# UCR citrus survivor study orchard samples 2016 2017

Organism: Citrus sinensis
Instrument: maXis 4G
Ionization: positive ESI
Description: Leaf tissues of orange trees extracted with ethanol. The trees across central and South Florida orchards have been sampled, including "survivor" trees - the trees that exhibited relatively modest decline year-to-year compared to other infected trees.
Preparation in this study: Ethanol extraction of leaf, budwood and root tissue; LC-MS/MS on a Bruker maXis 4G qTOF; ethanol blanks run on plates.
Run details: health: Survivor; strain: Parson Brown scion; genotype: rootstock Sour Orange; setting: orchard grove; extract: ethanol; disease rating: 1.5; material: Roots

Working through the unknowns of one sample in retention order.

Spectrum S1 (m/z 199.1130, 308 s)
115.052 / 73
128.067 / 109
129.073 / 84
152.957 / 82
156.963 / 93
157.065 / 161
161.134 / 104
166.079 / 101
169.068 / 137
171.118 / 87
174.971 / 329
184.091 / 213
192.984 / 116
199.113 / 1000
Tentative composition C14H15O+. A better scan would help confirm this.

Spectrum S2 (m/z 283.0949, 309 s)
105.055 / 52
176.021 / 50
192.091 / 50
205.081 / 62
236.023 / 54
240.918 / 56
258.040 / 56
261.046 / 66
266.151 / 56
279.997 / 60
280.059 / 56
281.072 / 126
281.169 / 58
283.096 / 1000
Composition C15H16NaO4+; not identified further. This ion alone may not settle the call.

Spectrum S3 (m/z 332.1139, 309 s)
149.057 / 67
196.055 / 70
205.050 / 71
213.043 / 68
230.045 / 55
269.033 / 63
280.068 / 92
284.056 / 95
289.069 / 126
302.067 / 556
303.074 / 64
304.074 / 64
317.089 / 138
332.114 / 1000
Ion C17H18NO6+, likely [M+H]+ of C17H17NO6; structure open.
Annotated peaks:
  205.050 C11H9O4+
  230.045 C12H8NO4+
  284.056 C15H10NO5+
  302.067 C15H12NO6+
  332.114 C17H18NO6+ (precursor)

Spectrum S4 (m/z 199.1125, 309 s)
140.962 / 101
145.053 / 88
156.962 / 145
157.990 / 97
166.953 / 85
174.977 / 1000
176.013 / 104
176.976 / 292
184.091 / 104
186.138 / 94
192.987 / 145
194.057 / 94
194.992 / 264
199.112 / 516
Composition C14H15O+; not identified further. A better scan would help confirm this. Some main peaks are unassigned, so the spectrum may be mixed.

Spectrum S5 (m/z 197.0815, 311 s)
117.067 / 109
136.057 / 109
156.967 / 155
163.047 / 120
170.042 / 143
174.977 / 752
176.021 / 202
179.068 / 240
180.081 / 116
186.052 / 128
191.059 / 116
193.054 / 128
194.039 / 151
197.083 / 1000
Tentative composition C10H13O4+. A better scan would help confirm this. Some main peaks are unassigned, so the spectrum may be mixed.

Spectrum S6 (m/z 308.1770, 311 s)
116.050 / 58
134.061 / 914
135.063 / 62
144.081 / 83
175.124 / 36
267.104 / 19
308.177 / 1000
[M+H]+ of C19H21N3O, probably Evodiamide, CNc1ccccc1C(=O)N(C)CCc1c[nH]c2ccccc12.
Chance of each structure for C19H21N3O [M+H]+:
  74% Evodiamide, CNc1ccccc1C(=O)N(C)CCc1c[nH]c2ccccc12
  26% other
Annotated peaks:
  116.050 C8H6N+
  134.061 C8H8NO+
  144.081 C10H10N+
  308.177 C19H22N3O+ (precursor)

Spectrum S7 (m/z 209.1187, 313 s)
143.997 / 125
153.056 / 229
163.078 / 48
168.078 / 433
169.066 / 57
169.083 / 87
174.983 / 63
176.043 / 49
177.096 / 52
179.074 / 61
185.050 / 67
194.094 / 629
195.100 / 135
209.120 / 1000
Ion C12H17O3+, likely [M+H]+ of C12H16O3; structure open. A better scan would help confirm this.
Chance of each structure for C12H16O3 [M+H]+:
  23% Elemicin, C=CCc1cc(OC)c(OC)c(OC)c1
  14% gamma-Asarone, C=CCc1cc(OC)c(OC)cc1OC
  12% alpha-Asarone, CC=Cc1cc(OC)c(OC)cc1OC
  3% 1,3,5-trimethoxy-2-prop-2-enylbenzene, C=CCc1c(OC)cc(OC)cc1OC
  48% other
Annotated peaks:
  153.056 C8H9O3+
  163.078 C10H11O2+
  209.120 C12H17O3+ (precursor)

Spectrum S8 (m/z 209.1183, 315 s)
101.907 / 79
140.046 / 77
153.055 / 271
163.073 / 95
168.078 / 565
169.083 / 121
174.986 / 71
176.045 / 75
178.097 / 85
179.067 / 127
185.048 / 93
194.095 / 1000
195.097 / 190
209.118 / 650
Ion C12H17O3+, likely [M+H]+ of C12H16O3; structure open. A better scan would help confirm this.
Chance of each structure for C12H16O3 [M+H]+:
  23% Elemicin, C=CCc1cc(OC)c(OC)c(OC)c1
  14% gamma-Asarone, C=CCc1cc(OC)c(OC)cc1OC
  12% alpha-Asarone, CC=Cc1cc(OC)c(OC)cc1OC
  3% 1,3,5-trimethoxy-2-prop-2-enylbenzene, C=CCc1c(OC)cc(OC)cc1OC
  48% other
Annotated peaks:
  153.055 C8H9O3+
  209.118 C12H17O3+ (precursor)

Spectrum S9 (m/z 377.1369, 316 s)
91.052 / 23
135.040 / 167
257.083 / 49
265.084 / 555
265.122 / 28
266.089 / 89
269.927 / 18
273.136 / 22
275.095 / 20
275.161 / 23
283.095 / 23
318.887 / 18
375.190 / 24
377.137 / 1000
Ion C21H22NaO5+, likely [M+Na]+ of C21H22O5; structure open.
Annotated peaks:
  257.083 C15H13O4+
  265.084 C15H14NaO3+
  283.095 C15H16NaO4+
  377.137 C21H22NaO5+ (precursor)

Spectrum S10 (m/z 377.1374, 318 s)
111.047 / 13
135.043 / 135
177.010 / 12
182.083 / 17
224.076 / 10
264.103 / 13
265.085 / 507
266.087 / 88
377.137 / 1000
Ion C21H22NaO5+, likely [M+Na]+ of C21H22O5; structure open.
Annotated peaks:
  135.043 C6H8NaO2+
  377.137 C21H22NaO5+ (precursor)

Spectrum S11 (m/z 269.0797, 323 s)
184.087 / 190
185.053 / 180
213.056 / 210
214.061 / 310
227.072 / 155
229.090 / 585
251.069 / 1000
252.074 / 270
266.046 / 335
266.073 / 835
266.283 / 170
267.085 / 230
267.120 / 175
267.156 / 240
Tentative composition C14H14NaO4+. A better scan would help confirm this. Some main peaks are unassigned, so the spectrum may be mixed.

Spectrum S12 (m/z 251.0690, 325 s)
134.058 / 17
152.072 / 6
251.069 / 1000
Tentative composition C14H12NaO3+. A better scan would help confirm this.

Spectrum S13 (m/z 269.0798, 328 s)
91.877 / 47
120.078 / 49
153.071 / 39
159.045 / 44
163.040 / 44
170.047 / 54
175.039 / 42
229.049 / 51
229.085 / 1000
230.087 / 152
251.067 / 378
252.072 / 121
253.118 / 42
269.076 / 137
Ion C14H14NaO4+, likely [M+Na]+ of C14H14O4; structure open. Class: Coumarins and derivatives. A better scan would help confirm this.
Annotated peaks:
  159.045 C10H7O2+
  163.040 C9H7O3+

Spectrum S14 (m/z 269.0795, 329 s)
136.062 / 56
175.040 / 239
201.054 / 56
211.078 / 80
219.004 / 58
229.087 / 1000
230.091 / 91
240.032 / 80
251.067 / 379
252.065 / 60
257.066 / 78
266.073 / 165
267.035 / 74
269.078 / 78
Tentative composition C14H14NaO4+. A better scan would help confirm this.
Annotated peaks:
  175.040 C10H7O3+
  211.078 C14H11O2+
  229.087 C14H13O3+
  251.067 C14H12NaO3+
  269.078 C14H14NaO4+ (precursor)

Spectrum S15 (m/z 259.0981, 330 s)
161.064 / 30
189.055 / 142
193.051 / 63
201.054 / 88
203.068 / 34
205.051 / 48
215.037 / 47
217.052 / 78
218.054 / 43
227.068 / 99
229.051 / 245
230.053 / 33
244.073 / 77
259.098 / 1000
Ion C15H15O4+, likely [M+H]+ of C15H14O4; structure open.
Chance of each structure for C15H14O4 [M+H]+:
  24% Xanthoxyletin, COc1c2c(cc3oc(=O)ccc13)OC(C)(C)C=C2
  7% 5-Methoxyseselin, COc1cc2c(c3oc(=O)ccc13)C=CC(C)(C)O2
  69% other
Annotated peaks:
  189.055 C11H9O3+
  193.051 C10H9O4+
  205.051 C11H9O4+
  215.037 C12H7O4+
  217.052 C12H9O4+
  229.051 C13H9O4+
  259.098 C15H15O4+ (precursor)

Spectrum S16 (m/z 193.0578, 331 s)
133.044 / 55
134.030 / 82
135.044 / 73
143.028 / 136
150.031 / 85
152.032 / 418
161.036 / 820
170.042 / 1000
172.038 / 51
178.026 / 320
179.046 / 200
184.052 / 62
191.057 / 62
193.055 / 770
Reads as calcium adduct ion (CaC6H17O2S+).

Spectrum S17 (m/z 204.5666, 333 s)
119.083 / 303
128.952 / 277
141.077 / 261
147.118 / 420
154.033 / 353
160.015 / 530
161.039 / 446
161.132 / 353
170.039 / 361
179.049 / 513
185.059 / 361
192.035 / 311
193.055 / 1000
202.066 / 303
No formula scored well. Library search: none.

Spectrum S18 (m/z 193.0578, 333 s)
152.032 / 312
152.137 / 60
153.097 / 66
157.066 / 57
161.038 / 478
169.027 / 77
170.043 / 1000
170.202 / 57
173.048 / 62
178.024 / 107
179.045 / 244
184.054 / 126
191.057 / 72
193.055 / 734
Reads as calcium adduct ion (CaC6H17O2S+).

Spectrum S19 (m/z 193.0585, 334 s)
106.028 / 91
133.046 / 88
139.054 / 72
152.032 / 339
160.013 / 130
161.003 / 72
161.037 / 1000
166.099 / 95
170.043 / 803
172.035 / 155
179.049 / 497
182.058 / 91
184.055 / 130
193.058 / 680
Reads as calcium adduct ion (CaC6H17O2S+).

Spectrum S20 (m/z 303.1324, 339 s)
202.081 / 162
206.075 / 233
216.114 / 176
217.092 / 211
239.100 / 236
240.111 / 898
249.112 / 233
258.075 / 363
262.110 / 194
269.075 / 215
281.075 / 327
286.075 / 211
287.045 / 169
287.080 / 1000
Mass differences fit C2H7N to 258.075. No formula scored well. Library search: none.

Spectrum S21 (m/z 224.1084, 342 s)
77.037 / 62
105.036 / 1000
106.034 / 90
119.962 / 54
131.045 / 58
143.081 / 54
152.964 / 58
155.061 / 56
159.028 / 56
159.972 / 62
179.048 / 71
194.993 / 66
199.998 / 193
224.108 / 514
Composition C15H14NO+; not identified further. A better scan would help confirm this. Some main peaks are unassigned, so the spectrum may be mixed.

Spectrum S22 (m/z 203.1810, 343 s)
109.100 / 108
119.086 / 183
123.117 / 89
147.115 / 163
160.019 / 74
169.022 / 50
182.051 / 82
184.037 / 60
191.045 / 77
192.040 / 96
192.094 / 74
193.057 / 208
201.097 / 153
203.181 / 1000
Composition C15H23+; not identified further. A better scan would help confirm this.

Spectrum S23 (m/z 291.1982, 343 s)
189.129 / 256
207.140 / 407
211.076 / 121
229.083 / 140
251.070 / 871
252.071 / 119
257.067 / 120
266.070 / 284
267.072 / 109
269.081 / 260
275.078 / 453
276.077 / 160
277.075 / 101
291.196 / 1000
Tentative composition C18H27O3+. A better scan would help confirm this. Some main peaks are unassigned, so the spectrum may be mixed.

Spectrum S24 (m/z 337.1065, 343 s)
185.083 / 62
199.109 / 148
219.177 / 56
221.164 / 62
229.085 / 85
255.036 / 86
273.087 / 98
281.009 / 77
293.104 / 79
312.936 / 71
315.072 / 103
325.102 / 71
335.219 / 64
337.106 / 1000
Tentative composition C18H18NaO5+. This ion alone may not settle the call.

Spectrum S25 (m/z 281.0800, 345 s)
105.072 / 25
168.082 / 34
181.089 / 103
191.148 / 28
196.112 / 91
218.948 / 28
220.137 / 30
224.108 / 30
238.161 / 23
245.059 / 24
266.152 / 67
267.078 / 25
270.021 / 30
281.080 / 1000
Tentative composition C15H14NaO4+. A better scan would help confirm this.

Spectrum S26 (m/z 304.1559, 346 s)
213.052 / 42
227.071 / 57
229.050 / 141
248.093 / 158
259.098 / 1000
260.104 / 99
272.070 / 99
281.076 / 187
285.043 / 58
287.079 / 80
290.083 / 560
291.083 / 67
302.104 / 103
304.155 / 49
Tentative composition C17H22NO4+.
Annotated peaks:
  227.071 C14H11O3+
  248.093 C13H14NO4+
  259.098 C15H15O4+
  304.155 C17H22NO4+ (precursor)

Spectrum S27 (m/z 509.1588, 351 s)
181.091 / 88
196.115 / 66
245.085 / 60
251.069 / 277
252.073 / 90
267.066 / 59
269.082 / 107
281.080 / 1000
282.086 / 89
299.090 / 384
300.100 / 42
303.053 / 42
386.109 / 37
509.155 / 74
Tentative composition C29H26NaO7+. A better scan would help confirm this.
Annotated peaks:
  251.069 C14H12NaO3+
  299.090 C15H16NaO5+
  303.053 C15H11O7+
  509.155 C29H26NaO7+ (precursor)

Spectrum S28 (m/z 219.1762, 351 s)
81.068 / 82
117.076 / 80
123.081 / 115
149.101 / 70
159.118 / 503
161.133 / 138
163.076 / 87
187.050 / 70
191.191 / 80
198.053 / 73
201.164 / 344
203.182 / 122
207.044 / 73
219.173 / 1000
Candidate ion formulas, none certain: C15H23O+, score 0.69. Assuming C15H23O+: main product ions: 201.164 C15H21+, 161.133 C12H17+, 159.118 C12H15+, 123.081 C8H11O+. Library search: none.

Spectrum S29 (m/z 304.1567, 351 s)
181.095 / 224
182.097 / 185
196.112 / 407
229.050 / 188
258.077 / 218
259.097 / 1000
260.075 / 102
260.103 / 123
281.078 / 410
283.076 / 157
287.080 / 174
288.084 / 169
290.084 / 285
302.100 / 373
Tentative composition C17H22NO4+. A better scan would help confirm this. Some main peaks are unassigned, so the spectrum may be mixed.
